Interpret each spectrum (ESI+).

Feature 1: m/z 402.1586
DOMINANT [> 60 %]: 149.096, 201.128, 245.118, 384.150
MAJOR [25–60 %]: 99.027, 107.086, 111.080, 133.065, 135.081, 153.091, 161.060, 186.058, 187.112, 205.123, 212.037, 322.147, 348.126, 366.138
Ion C18H28NO7S+, likely [M+H]+ of C18H27NO7S; structure open. Retention 537 s.

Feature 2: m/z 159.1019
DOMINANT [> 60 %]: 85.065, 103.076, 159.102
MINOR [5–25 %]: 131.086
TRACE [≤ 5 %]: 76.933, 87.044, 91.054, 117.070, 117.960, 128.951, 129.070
Peaks explained: 103.076 C5H11O2+, 87.044 C4H7O2+, 85.065 C5H9O+. Ion C8H15O3+, likely [M+H]+ of C8H14O3; structure open. Retention 538 s.
Chance of each structure for C8H14O3 [M+H]+: oxolan-2-ylmethyl propanoate, CCC(=O)OCC1CCCO1 0.41; 3-oxopropyl 3-methylbutanoate, CC(C)CC(=O)OCCC=O 0.04; not listed 0.55

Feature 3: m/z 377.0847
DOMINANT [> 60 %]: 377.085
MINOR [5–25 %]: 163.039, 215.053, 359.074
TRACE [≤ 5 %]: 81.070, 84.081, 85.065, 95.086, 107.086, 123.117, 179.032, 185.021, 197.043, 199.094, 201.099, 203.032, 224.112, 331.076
Losses from the precursor: H2O to 359.074. Small ions: 85.065 C5H9O+, 84.081 C5H10N+, 81.070 C6H9+. Retention 539 s.

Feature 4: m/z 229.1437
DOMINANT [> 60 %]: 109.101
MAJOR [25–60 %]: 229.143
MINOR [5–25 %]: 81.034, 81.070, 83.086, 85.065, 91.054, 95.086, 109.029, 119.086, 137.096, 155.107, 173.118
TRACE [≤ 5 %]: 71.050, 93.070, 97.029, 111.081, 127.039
Ion C12H21O4+, likely [M+H]+ of C12H20O4; structure open. Retention 539 s.

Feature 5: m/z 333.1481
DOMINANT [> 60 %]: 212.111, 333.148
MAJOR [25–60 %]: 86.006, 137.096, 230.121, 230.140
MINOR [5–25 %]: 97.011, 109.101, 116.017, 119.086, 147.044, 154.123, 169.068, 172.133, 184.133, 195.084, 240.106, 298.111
Fragments: 230.121 C11H20NO2S+, 212.111 C11H18NOS+, 137.096 C9H13O+, 86.006 C3H4NS+. Ion C14H25N2O5S+, likely [M+H]+ of C14H24N2O5S; structure open. Retention 541 s.
Chance of each structure for C14H24N2O5S [M+H]+: O=C(O)CCCCCCCC1NC(C(=O)NCC(=O)O)CS1 (in silico) 0.17; not listed 0.83

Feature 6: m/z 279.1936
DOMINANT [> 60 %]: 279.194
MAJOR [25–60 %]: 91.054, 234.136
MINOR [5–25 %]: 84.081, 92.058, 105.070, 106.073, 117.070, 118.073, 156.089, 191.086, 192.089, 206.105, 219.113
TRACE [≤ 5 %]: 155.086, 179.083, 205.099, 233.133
Best ion formula, uncertain: C20H24N+. The selected precursor is its M+1 isotope peak. Retention 542 s.

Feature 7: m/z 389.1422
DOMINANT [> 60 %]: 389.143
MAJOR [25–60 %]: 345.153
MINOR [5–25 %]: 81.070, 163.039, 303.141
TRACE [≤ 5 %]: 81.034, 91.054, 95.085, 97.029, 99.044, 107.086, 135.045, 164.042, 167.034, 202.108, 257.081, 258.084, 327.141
Ion C15H26NaO10+, likely [M+Na]+ of C15H26O10; structure open. Class: Fatty Acyls. This scan alone may not settle the call. Retention 543 s.

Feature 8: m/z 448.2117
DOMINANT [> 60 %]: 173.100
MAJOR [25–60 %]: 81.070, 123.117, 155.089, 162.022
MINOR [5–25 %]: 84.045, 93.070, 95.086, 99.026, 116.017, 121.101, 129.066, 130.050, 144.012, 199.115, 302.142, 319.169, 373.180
Fragments: 173.100 C9H17OS+, 162.022 C5H8NO3S+, 155.089 C9H15S+, 123.117 C9H15+, 121.101 C9H13+, 81.070 C6H9+. Ion C19H34N3O7S+, likely [M+H]+ of C19H33N3O7S; structure open. Class: Carboxylic acids and derivatives. Retention 543 s.
Chance of each structure for C19H33N3O7S [M+H]+: CCCCCCC(CC=O)SCC(NC(=O)CCC(N)C(=O)O)C(=O)NCC(=O)O 0.30; not listed 0.70

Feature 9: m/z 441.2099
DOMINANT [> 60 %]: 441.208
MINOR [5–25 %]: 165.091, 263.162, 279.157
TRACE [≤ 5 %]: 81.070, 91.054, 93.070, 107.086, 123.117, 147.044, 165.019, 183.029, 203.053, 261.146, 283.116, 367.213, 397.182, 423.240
Ion C20H34NaO9+, likely [M+Na]+ of C20H34O9; structure open. Retention 545 s.
Chance of each structure for C20H34O9 [M+Na]+: CCC=CCC=CCC(O)C(CCCC(=O)O)OC1OC(CO)C(O)C(O)C1O 0.14; not listed 0.86

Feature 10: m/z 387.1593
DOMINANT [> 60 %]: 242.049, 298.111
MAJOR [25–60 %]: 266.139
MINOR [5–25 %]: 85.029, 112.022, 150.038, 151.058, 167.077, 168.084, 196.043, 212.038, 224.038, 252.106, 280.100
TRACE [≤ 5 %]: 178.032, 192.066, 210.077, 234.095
Tentative formulas, best first: C17H27N2O6S+ (100% of fragment height). Small ions: 85.029 C4H5O2+. Retention 549 s.

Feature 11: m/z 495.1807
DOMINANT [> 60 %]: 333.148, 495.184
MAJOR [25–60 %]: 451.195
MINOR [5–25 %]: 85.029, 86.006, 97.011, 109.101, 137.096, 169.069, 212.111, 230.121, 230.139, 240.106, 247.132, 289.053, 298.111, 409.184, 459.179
Small ions: 137.096 C9H13O+, 109.101 C8H13+, 85.029 C4H5O2+. Retention 549 s.

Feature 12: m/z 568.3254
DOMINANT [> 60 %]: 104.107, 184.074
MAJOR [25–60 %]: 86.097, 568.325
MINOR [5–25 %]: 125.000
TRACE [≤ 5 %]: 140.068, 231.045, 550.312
Tentatively the lipid PC 18:1;O2 (C26H50NO10P, [M+H]+). Retention 550 s.

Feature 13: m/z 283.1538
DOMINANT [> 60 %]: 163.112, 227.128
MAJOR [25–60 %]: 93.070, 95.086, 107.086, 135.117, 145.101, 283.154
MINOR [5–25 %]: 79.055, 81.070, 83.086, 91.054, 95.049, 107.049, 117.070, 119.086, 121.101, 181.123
Fragments: 227.128 C12H19O4+, 163.112 C11H15O+, 145.101 C11H13+, 135.117 C10H15+, 95.086 C7H11+, 93.070 C7H9+. Ion C15H23O5+, likely [M+H]+ of C15H22O5; structure open. Retention 553 s.

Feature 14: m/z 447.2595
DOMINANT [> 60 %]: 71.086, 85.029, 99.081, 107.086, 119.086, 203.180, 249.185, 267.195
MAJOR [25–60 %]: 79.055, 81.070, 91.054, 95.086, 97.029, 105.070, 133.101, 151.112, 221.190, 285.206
Best ion formula, uncertain: C22H39O9+. Retention 556 s.

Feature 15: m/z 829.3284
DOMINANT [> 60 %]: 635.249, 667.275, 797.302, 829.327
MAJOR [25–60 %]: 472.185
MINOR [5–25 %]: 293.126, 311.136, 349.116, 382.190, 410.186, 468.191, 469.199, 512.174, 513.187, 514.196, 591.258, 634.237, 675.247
Fragment formulas: 797.302 C40H46N4NaO12+, 514.196 C27H29N3NaO6+, 382.190 C23H25N3NaO+. [M+Na]+ of C41H50N4O13; a weak lead is C=CC1=C(C)C(Cc2[nH]c(C3c4[nH]c(Cc5[nH]c(C=O)c(C)c5CCOC5OC(CO)C(O)C(O)C5O)c(C)c4C(=O)C3C(=O)OC)c(CCC(=O)O)c2C)NC1=O or something close to it. Class: Tetrapyrroles and derivatives. Retention 557 s.
Chance of each structure for C41H50N4O13 [M+Na]+: C=CC1=C(C)C(Cc2[nH]c(C3c4[nH]c(Cc5[nH]c(C=O)c(C)c5CCOC5OC(CO)C(O)C(O)C5O)c(C)c4C(=O)C3C(=O)OC)c(CCC(=O)O)c2C)NC1=O 0.41; C=CC1=C(C)C(Cc2[nH]c(C3c4[nH]c(Cc5[nH]c(C=O)c(C)c5CCO)c(C)c4C(=O)C3C(=O)OC)c(CCC(=O)OC3OC(CO)C(O)C(O)C3O)c2C)NC1=O (in silico) 0.03; not listed 0.56

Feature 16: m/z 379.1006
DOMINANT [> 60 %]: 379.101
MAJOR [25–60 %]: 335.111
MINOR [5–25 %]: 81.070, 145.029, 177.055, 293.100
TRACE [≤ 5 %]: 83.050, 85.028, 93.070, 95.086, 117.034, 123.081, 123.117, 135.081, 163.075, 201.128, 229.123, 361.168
Ion C16H20NaO9+, likely [M+Na]+ of C16H20O9; structure open. This scan alone may not settle the call. Retention 557 s.
Chance of each structure for C16H20O9 [M+Na]+: O=C(O)CC(=O)OCC1OC(OCc2ccccc2)C(O)C(O)C1O 0.35; not listed 0.65

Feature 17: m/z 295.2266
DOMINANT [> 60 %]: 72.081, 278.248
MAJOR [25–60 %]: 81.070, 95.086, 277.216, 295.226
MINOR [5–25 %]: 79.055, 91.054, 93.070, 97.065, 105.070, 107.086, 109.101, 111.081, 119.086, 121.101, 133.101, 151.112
Ion formula C18H31O3+; adduct and structure open. Retention 558 s.

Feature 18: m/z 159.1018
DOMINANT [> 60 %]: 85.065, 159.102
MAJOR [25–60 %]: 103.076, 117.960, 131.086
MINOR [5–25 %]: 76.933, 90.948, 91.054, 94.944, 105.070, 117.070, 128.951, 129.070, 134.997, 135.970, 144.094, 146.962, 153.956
Ion C8H15O3+, likely [M+H]+ of C8H14O3; structure open. Retention 560 s.
Chance of each structure for C8H14O3 [M+H]+: oxolan-2-ylmethyl propanoate, CCC(=O)OCC1CCCO1 0.34; 3-oxopropyl 3-methylbutanoate, CC(C)CC(=O)OCCC=O 0.21; not listed 0.45

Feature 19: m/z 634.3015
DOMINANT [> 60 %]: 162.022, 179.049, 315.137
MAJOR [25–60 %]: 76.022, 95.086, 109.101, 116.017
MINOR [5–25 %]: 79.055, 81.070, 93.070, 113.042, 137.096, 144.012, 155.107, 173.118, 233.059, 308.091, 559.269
Best ion formula, uncertain: C28H48N3O11S+. Retention 561 s.

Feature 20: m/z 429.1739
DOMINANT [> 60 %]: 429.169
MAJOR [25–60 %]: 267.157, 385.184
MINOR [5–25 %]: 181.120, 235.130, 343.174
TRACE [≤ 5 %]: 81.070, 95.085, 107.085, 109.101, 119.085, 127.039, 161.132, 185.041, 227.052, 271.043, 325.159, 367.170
Losses from the precursor: CO2 to 385.184, C3H2O3 to 343.174. Retention 562 s.

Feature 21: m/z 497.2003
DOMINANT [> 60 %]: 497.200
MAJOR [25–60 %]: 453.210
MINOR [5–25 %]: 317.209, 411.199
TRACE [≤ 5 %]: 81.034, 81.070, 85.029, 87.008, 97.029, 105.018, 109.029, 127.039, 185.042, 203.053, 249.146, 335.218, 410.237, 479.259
Ion C22H34NaO11+, likely [M+Na]+ of C22H34O11; structure open. Retention 564 s.

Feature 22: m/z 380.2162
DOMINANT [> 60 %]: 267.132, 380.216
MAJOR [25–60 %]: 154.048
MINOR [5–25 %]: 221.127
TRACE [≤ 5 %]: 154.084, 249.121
Ion C17H31N3NaO5+, likely [M+Na]+ of C17H31N3O5; structure open. Retention 564 s.

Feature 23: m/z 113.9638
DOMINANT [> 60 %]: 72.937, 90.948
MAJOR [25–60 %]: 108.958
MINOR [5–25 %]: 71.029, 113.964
Likely iron adduct ion: FeC2H4NO+. Retention 568 s.

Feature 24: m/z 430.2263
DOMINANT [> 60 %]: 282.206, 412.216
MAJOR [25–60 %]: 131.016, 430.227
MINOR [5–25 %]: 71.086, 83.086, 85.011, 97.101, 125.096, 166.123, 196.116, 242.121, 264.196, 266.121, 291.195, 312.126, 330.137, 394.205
Fragments: 412.216 C21H34NO5S+, 282.206 C16H28NO3+, 131.016 C5H7O2S+. Ion C21H36NO6S+, likely [M+H]+ of C21H35NO6S; structure open. Retention 569 s.

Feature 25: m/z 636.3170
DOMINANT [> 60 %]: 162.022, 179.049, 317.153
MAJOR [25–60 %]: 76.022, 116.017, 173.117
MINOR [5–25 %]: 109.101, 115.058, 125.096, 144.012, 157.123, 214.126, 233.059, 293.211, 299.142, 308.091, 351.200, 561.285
Main product ions: 162.022 C5H8NO3S+, 116.017 C4H6NOS+, 76.022 C2H6NS+. Ion C28H50N3O11S+, likely [M+H]+ of C28H49N3O11S; structure open. Retention 572 s.

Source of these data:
Organism listed for the study: Solanum lycopersicum
Mass spectrometer: Q Exactive
Preparation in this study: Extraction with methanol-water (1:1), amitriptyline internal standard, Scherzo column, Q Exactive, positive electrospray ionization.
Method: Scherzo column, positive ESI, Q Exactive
Extract: methanol-water (1:1)
Dataset: Tomato Endophyte Positive Mode
Tags: Tomato, Endophyte
